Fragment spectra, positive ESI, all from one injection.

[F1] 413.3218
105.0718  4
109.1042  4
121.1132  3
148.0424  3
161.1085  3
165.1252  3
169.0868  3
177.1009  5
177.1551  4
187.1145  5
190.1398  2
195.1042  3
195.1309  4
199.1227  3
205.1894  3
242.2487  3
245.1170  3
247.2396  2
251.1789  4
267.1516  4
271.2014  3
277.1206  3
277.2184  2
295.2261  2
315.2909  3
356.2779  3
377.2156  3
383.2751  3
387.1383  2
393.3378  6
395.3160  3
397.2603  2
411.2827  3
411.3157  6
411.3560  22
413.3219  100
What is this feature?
Ion formula probably C24H45O5+. This scan alone may not settle the call. Retention 425 s.

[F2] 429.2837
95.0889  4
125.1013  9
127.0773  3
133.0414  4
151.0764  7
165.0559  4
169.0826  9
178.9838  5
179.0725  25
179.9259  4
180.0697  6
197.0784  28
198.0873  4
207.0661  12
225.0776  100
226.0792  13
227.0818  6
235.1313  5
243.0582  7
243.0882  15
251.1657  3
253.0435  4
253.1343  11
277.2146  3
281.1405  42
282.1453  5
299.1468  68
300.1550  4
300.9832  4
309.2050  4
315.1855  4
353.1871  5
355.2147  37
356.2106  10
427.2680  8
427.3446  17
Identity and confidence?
C23H41O7+; most likely C23H40O7 as [M+H]+. No structure assigned. This scan alone may not settle the call. (p = 0.89). Retention 426 s.
Assigned peaks: 151.0764 C9H11O2+ | 165.0559 C9H9O3+ | 207.0661 C11H11O4+ | 225.0776 C11H13O5+ | 235.1313 C14H19O3+ (C9H22O4 lost) | 243.0882 C11H15O6+ (C12H26O lost) | 299.1468 C15H23O6+ (C8H18O lost) | 355.2147 C19H31O6+ (C4H10O lost)

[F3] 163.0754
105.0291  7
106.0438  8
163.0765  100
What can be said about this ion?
The ion is C10H11O2+. This scan alone may not settle the call. Retention 430 s.

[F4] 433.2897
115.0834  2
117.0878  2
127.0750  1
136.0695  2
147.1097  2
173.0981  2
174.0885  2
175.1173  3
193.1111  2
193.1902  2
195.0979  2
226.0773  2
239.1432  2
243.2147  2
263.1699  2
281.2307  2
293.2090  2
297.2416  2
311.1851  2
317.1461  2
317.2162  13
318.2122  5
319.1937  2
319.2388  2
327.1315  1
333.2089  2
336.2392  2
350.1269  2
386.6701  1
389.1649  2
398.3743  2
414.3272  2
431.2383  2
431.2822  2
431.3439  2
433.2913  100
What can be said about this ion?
Ion formula probably C24H42NaO5+. This ion alone may not settle the call. Retention 432 s.

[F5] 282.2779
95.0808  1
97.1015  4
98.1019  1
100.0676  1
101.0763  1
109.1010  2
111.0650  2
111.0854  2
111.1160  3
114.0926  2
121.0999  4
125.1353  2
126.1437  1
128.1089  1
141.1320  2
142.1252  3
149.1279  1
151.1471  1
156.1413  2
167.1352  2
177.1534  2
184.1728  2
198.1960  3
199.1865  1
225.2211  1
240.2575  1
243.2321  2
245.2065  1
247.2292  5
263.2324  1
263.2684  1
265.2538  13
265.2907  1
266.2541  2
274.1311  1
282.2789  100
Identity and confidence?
The ion is C18H36NO+. Retention 433 s.

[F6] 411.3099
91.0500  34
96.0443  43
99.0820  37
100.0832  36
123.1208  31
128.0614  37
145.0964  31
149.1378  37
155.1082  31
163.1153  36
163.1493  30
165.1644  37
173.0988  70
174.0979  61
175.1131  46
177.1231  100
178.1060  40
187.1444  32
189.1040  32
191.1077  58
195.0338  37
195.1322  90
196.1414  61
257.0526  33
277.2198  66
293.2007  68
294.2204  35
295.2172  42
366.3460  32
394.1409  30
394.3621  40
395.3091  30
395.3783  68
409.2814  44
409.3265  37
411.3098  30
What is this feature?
Ion formula probably C24H43O5+. This scan alone may not settle the call. Some main peaks are unassigned, so the spectrum may be mixed. Retention 435 s.

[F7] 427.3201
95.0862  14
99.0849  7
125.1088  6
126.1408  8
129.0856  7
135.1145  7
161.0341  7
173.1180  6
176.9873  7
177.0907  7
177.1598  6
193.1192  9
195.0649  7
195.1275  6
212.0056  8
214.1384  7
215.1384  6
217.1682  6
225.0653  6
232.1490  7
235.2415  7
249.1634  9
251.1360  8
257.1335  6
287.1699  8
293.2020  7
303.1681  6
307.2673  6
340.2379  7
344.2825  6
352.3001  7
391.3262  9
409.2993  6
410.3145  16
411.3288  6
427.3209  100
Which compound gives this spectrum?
Ion formula probably C28H43O3+. This scan alone may not settle the call. Retention 435 s.

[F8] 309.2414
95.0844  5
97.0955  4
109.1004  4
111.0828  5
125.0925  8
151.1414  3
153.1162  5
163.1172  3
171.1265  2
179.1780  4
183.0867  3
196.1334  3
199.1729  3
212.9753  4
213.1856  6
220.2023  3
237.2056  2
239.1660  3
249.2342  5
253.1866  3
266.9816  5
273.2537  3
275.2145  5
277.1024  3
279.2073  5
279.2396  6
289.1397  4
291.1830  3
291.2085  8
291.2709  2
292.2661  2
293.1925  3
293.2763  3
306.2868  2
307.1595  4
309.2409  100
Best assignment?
Ion formula probably C19H33O3+. This scan alone may not settle the call. Retention 436 s.

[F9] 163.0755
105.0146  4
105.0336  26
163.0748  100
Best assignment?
The ion is C10H11O2+. This scan alone may not settle the call. (p = 0.96). Retention 436 s.
Ranked candidates for C10H10O2 [M+H]+: Allyl benzoate, C=CCOC(=O)c1ccccc1, p=14% | Benzoylacetone, CC(=O)CC(=O)c1ccccc1, p=11% | 1-hexa-1,3,5-triynoxybutan-2-ol, C#CC#CC#COCC(O)CC, p=9% | 1-(7-methoxycyclohepta-1,3,4,6-tetraen-1-yl)ethanone, COC1=CC=C=CC=C1C(C)=O, p=6% | 3-methyl-2,4-benzodioxepine, CC1OC=c2ccccc2=CO1, p=5% | something else, p=55%
Assigned peaks: 105.0336 C7H5O+ (C3H6O lost) | 163.0748 C10H11O2+ (precursor)

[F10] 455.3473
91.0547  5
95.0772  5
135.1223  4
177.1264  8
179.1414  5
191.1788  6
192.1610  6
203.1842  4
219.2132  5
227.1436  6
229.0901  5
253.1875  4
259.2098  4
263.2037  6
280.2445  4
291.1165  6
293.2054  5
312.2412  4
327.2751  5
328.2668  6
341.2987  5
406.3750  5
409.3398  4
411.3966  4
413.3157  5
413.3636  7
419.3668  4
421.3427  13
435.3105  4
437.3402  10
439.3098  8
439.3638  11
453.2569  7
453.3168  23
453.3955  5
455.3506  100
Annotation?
Ion formula probably C30H47O3+. This scan alone may not settle the call. Retention 436 s.

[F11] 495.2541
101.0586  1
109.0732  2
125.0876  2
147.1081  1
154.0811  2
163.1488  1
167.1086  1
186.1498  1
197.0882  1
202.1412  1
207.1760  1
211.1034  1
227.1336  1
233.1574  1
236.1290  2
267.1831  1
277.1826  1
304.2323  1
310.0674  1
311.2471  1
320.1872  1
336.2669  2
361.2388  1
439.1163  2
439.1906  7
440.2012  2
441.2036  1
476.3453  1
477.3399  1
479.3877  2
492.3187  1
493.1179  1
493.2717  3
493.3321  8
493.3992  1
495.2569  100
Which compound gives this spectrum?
Losses from the precursor: C4H8 to 439.1906. Fragments with one fitting formula: 163.1488 C12H19+. Retention 437 s.

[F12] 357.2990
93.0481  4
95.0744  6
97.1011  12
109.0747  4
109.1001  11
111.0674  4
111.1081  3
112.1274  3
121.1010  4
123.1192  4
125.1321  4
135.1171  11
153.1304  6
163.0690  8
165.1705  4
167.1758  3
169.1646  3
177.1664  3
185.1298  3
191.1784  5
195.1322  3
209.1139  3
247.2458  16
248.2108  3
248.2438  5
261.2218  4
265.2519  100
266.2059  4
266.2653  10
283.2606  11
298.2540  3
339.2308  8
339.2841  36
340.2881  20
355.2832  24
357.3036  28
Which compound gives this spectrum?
C21H41O4+; most likely C21H40O4 as [M+H]+. No structure assigned. (p = 0.86). Retention 437 s.
Assigned peaks: 97.1011 C7H13+ | 109.1001 C8H13+ | 125.1321 C9H17+ | 135.1171 C10H15+ | 191.1784 C14H23+ (C7H18O4 lost) | 261.2218 C18H29O+ (C3H12O3 lost) | 265.2519 C18H33O+ (C3H8O3 lost) | 283.2606 C18H35O2+ (C3H6O2 lost) | 357.3036 C21H41O4+ (precursor)

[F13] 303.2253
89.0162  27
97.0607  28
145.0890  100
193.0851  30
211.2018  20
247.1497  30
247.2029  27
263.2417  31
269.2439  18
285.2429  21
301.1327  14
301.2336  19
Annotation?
Ion formula probably C18H32NaO2+. This ion alone may not settle the call. Retention 437 s.

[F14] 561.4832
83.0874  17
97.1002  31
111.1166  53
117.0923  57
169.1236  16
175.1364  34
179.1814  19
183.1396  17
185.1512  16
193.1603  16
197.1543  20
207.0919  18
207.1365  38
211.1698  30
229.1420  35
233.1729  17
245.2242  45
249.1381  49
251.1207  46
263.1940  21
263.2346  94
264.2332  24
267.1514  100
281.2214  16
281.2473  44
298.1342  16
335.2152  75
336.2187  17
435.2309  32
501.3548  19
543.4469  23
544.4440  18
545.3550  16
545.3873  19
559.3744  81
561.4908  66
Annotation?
The ion is C36H65O4+. This scan alone may not settle the call. Retention 439 s.

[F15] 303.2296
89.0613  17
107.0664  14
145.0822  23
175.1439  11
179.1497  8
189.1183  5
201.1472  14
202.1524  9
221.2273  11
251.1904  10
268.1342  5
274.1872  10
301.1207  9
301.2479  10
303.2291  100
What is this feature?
The ion is C18H32NaO2+. This ion alone may not settle the call. Retention 441 s.

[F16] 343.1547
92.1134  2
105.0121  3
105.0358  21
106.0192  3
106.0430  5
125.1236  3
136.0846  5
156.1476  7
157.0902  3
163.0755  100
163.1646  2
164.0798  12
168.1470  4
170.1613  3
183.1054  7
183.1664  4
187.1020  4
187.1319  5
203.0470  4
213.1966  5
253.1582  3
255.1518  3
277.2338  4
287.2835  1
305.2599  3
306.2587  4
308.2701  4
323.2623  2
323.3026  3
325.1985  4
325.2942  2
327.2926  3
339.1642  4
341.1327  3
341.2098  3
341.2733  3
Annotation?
Tentatively Di(propylene glycol) dibenzoate, CC(COCC(C)OC(=O)c1ccccc1)OC(=O)c1ccccc1 (C20H22O5, [M+H]+). This scan alone may not settle the call. (p = 0.59). Retention 443 s.
Ranked candidates for C20H22O5 [M+H]+: Di(propylene glycol) dibenzoate, CC(COCC(C)OC(=O)c1ccccc1)OC(=O)c1ccccc1, p=59% | 2-(2-benzoyloxypropoxy)propyl benzoate, CC(COC(=O)c1ccccc1)OCC(C)OC(=O)c1ccccc1, p=7% | 3-(3-benzoyloxypropoxy)propyl benzoate, O=C(OCCCOCCCOC(=O)c1ccccc1)c1ccccc1, p=4% | something else, p=30%
Assigned peaks: 163.0755 C10H11O2+ (C10H12O3 lost)

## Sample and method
Source: Homo sapiens
MS platform: maXis
Study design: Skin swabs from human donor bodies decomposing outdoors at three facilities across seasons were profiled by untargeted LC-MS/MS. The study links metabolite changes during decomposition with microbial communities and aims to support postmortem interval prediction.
This injection: material: skin swab; extract: 80% methanol; clinical group: deceased; treatment: decomposition of donor body outdoors; method: reverse phase C18, positive ESI, maXis II
Title: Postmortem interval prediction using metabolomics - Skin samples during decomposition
